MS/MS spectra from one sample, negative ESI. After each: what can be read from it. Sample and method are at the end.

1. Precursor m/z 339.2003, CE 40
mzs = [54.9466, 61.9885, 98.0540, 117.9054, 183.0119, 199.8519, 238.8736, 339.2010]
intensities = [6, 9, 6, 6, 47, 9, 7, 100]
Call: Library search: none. Formula candidates: C19H31O3S-, score 0.15. Observed at 1381 s.

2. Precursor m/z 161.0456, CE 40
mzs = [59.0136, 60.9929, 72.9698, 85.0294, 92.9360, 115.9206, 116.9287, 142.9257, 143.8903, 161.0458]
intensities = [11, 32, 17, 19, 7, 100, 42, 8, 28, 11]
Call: Best ion formula, uncertain: C6H9O5-. The spectrum may be mixed. Observed at 1381 s.

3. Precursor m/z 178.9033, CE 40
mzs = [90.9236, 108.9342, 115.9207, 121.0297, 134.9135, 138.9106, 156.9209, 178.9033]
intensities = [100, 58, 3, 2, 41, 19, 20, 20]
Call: Reads as inorganic or metal-containing ion. Estimated probability 0.80. Observed at 1381 s.

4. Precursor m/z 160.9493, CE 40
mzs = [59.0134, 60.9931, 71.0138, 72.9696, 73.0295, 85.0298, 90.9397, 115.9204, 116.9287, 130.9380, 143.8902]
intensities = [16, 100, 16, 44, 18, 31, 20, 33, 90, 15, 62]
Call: Reads as inorganic or metal-containing ion. Estimated probability 0.80. The spectrum may be mixed. Observed at 1382 s.

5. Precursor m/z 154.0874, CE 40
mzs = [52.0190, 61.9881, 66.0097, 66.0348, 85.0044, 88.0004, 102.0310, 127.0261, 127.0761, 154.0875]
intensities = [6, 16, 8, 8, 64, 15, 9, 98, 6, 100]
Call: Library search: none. No formula scored well. Observed at 1383 s.

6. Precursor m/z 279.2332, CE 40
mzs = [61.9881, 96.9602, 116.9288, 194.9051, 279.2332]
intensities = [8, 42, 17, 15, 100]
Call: Best ion formula, uncertain: C18H31O2-. Observed at 1383 s.

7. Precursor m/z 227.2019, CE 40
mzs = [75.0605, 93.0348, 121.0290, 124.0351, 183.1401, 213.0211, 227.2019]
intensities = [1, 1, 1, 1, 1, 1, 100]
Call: Composition C14H27O2-; not identified further. A better scan would help confirm this. Observed at 1385 s.

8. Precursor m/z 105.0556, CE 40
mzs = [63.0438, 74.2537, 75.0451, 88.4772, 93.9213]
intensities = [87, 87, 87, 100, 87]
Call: Best ion formula, uncertain: C4H9O3-. Some main peaks are unassigned, so the spectrum may be mixed. Observed at 1385 s.

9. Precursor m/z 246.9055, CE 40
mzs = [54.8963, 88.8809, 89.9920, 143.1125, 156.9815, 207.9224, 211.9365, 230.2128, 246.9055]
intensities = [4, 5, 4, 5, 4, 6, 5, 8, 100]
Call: Reads as inorganic or metal-containing ion. Estimated probability 0.65. Observed at 1386 s.

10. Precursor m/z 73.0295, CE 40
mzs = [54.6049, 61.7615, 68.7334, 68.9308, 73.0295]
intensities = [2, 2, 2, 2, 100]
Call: Composition C3H5O2-; not identified further. Possibly formed in the source. Observed at 1386 s.

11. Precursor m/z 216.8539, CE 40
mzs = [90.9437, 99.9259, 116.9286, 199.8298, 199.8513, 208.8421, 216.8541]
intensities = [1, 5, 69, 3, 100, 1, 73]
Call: Reads as inorganic or metal-containing ion. Estimated probability 0.80. Observed at 1386 s.

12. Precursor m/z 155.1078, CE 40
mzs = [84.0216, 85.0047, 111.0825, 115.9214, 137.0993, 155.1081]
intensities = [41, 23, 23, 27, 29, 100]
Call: A weak lead: FA 9:1, C9H16O2, [M-H]-. Observed at 1387 s.

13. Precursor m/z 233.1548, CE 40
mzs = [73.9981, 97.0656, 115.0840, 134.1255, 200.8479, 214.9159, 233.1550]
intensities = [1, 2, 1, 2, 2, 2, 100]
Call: Best ion formula, uncertain: C15H21O2-. Observed at 1388 s.

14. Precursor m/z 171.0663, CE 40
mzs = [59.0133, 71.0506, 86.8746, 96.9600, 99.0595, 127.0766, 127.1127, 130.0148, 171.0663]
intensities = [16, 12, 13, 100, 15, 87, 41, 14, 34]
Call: Composition C8H11O4-; not identified further. The spectrum may be mixed. Observed at 1388 s.

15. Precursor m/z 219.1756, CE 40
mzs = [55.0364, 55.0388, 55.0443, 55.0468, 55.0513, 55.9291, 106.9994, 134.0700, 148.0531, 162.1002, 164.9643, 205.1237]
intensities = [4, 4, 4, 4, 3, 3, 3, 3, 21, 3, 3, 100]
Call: Best ion formula, uncertain: C15H23O-. Some main peaks are unassigned, so the spectrum may be mixed. Observed at 1388 s.

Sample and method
MS platform: Thermo Q Exactive HF-X Orbitrap
Preparation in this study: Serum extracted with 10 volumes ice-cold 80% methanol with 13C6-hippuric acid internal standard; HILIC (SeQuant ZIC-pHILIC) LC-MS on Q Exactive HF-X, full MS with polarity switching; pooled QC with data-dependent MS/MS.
This injection: method: negative ion data-dependent MS/MS; run type: pooled QC; chromatography: HILIC; SeQuant ZIC- pHILIC (150 x 2.1mm,5um); material: Blood (serum)
Project: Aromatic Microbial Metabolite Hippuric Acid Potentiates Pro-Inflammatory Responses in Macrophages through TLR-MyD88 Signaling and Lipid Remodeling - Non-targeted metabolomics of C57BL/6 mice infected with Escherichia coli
